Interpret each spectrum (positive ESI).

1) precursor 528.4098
71.085 | 930 (C5H11+); 85.101 | 345 (C6H13+); 89.059 | 926 (C4H9O2+); 90.976 | 131; 99.117 | 174 (C7H15+); 129.985 | 182; 133.086 | 999 (C6H13O3+); 134.089 | 241; 177.111 | 470; 184.889 | 98; 216.920 | 106; 221.139 | 162 (C10H21O5+); 229.216 | 114 (C14H29O2+); 265.965 | 175; 273.242 | 168 (C16H33O3+); 288.913 | 101; 327.200 | 152 (C14H31O8+); 341.180 | 124; 371.219 | 123; 444.910 | 101; 501.777 | 130; 511.385 | 199 (C26H55O9+ (loss of NH3))
Assignment: [M+NH4]+ of C26H54O9; probably CCCCCCCCCCOCCOCCOCCOCCOCCOCCOCCOCCO or a near isomer. Estimated probability 0.71. Eluted at 19.7 min.
Ranked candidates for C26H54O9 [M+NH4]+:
  CCCCCCCCCCOCCOCCOCCOCCOCCOCCOCCOCCO, p=71%
  not listed, p=29%

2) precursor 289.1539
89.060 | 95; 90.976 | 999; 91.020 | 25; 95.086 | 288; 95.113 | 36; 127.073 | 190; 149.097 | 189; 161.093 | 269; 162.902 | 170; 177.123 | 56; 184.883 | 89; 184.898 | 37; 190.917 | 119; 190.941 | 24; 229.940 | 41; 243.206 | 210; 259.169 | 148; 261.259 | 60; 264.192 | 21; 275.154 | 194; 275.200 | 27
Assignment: By mass alone: 95.086 C7H11+, 89.060 C4H9O2+. Formula: undetermined. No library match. Eluted at 19.7 min.

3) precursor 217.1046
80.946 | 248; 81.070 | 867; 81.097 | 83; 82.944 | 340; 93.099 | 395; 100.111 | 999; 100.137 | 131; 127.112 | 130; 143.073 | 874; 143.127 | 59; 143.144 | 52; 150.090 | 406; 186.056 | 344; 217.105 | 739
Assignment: By mass alone: 81.070 C6H9+. Formula: undetermined. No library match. Eluted at 19.7 min.

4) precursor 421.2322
60.080 | 125; 80.948 | 104; 82.944 | 63; 85.101 | 70 (C6H13+); 89.059 | 93 (C4H9O2+); 90.977 | 104; 141.087 | 55; 146.981 | 565 (C2H5NaO4P+); 155.069 | 80 (C8H11O3+); 158.964 | 59; 188.036 | 54; 203.042 | 52; 206.152 | 37; 221.057 | 248; 242.181 | 37; 321.144 | 886 (C12H27NaO6P+); 322.145 | 94; 347.216 | 47; 349.207 | 87; 389.264 | 102; 405.119 | 80; 421.232 | 999 (C18H39NaO7P+ (precursor))
Assignment: Tentatively Tri(butoxyethyl)phosphate, CCCCOCCOP(=O)(OCCOCCCC)OCCOCCCC (C18H39O7P, [M+Na]+). Likely class: Organic phosphoric acids and derivatives. Estimated probability 0.62. Eluted at 19.7 min.
Ranked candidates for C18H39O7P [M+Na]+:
  Tri(butoxyethyl)phosphate, CCCCOCCOP(=O)(OCCOCCCC)OCCOCCCC, p=70%
  not listed, p=30%

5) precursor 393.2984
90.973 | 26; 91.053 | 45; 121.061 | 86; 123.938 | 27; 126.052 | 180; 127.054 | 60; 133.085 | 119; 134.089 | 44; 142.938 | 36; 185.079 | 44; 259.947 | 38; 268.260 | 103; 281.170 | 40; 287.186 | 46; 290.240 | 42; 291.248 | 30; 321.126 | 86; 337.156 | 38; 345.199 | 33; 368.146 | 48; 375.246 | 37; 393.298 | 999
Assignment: Tentative composition C24H41O4+. A better scan would help confirm this. Eluted at 19.7 min.

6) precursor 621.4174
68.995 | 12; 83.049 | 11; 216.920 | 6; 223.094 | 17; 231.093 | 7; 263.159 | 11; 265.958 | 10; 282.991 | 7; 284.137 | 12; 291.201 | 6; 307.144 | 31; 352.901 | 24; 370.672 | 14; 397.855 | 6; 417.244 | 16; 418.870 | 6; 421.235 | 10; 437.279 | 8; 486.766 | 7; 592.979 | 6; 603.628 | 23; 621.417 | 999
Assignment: Ion formula C30H62NaO11+; adduct and structure open. Another ion of the same compound would help confirm this. Eluted at 19.7 min.

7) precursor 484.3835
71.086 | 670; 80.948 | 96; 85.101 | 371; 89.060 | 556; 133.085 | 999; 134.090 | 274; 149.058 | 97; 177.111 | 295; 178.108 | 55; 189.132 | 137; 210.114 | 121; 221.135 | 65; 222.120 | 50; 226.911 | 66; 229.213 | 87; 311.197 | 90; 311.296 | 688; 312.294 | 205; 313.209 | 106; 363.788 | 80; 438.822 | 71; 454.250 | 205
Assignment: C24H54NO8+; most likely C24H50O8 as [M+NH4]+. No structure assigned. Eluted at 19.6 min.

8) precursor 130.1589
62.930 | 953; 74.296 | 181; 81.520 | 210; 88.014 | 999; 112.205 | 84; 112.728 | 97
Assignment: Ion formula C8H20N+; adduct and structure open. A better scan would help confirm this. Some main peaks are unassigned, so the spectrum may be mixed. Eluted at 19.7 min.

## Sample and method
Sample origin: Homo sapiens
Acquired on: 6540 Q-TOF LC/MS
Treatment: anti-CD3/CD28 antibodies
Material: MAIT cells (CD161+ TCR Va7.2+), intracellular extract
Time: 16 h
Study: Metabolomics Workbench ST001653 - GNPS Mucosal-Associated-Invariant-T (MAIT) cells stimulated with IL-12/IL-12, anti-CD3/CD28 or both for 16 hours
